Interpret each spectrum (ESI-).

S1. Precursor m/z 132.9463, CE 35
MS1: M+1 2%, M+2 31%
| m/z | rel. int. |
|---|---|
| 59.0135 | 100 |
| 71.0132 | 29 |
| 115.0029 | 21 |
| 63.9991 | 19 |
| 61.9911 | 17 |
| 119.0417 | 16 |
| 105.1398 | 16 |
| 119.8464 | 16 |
No formula scored well. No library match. RT 12.9 min.

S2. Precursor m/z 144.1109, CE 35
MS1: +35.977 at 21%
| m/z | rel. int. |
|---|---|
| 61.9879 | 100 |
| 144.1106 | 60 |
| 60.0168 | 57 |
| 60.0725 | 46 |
Best ion formula, uncertain: C8H15O2-. What was isolated is the M+1 isotope of that ion. RT 11.6 min.

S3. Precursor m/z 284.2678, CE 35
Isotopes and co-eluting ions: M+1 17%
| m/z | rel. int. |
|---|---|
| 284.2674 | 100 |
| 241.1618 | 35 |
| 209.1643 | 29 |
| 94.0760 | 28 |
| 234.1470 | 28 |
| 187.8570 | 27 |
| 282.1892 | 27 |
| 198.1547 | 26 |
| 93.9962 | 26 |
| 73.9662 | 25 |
Best ion formula, uncertain: C18H35O2-. What was isolated is the M+1 isotope of that ion. RT 12.2 min.

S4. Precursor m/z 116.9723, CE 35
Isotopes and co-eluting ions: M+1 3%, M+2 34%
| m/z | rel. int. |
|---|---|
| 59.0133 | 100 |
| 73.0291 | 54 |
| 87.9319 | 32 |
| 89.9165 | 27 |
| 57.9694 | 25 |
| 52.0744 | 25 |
No formula scored well. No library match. RT 11.9 min.

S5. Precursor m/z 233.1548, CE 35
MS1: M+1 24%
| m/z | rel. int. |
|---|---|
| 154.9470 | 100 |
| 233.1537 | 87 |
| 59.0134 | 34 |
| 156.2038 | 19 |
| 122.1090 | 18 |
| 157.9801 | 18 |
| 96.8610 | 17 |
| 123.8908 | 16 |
Best ion formula, uncertain: C15H21O2-. Much of the strong signal is not assigned to this ion. RT 12.1 min.

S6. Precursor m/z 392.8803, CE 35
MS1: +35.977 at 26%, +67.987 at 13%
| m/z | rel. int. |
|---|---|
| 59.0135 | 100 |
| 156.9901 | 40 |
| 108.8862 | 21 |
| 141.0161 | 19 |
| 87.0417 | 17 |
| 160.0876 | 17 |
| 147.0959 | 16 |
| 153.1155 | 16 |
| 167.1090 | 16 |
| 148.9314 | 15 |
No formula scored well. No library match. RT 12.2 min.

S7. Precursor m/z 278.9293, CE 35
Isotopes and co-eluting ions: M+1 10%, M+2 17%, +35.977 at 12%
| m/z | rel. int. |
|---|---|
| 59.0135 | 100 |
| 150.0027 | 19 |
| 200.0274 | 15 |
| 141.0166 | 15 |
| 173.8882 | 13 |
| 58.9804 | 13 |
Probably not a sample metabolite as such: salt cluster ion, C4H6O8ClNaK-. RT 12.2 min.

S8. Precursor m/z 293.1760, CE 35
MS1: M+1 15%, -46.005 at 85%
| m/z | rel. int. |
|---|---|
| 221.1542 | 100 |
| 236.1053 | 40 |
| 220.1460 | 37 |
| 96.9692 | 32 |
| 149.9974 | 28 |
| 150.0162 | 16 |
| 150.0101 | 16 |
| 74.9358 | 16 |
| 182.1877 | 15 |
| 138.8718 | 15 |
The ion is C17H25O4-. This scan alone may not settle the call. RT 12.2 min.
Annotated peaks: m/z 236.1053 C13H16O4-• | m/z 221.1542 C14H21O2- (C3H4O2 lost) | m/z 220.1460 C14H20O2-•

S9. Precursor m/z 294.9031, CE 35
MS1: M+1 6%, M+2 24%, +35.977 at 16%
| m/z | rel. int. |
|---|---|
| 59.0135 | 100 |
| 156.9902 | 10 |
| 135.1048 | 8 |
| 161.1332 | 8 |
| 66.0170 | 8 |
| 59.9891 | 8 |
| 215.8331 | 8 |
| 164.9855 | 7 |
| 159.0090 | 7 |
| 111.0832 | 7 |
Probably not a sample metabolite as such: salt cluster ion, C4H6O8ClK2-. RT 12.0 min.

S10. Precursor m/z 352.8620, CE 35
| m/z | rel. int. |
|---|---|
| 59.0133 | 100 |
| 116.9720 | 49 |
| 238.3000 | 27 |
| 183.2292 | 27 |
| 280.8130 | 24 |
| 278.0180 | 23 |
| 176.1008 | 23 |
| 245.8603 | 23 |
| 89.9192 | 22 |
Probably not a sample metabolite as such: salt cluster ion, C4H6O8Cl2NaK2-. This scan alone may not settle the call. The spectrum may be mixed. RT 13.3 min.

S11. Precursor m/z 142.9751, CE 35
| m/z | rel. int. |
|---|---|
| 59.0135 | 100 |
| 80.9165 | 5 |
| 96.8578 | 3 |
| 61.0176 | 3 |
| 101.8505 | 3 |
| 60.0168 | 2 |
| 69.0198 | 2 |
Best ion formula, uncertain: C2H4ClO5-. This ion alone may not settle the call. The spectrum may be mixed. RT 12.2 min.

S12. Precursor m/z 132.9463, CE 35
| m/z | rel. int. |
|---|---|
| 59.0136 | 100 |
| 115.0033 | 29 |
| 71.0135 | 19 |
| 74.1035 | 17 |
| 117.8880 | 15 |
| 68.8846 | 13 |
No formula scored well. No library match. RT 11.7 min.

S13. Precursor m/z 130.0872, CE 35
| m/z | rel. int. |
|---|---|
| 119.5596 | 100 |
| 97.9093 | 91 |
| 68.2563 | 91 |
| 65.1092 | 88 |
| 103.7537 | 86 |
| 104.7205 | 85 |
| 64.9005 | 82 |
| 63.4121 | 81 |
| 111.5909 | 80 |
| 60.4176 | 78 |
Best ion formula, uncertain: C6H12NO2-. This scan alone may not settle the call. Much of the strong signal is not assigned to this ion. RT 12.1 min.

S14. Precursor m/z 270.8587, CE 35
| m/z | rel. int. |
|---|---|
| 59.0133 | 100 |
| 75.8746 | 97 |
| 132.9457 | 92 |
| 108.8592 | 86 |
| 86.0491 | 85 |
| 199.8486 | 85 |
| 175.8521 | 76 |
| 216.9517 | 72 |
Likely inorganic or metal-containing ion. RT 12.9 min.

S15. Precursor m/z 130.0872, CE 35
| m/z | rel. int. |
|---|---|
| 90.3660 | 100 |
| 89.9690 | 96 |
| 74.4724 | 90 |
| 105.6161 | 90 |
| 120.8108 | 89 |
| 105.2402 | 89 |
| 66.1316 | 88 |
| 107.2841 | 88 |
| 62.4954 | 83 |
Best ion formula, uncertain: C6H12NO2-. This scan alone may not settle the call. Much of the strong signal is not assigned to this ion. RT 13.6 min.

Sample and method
Organism: Vibrio cholerae
Instrument: Thermo Fusion Orbitrap
Sample: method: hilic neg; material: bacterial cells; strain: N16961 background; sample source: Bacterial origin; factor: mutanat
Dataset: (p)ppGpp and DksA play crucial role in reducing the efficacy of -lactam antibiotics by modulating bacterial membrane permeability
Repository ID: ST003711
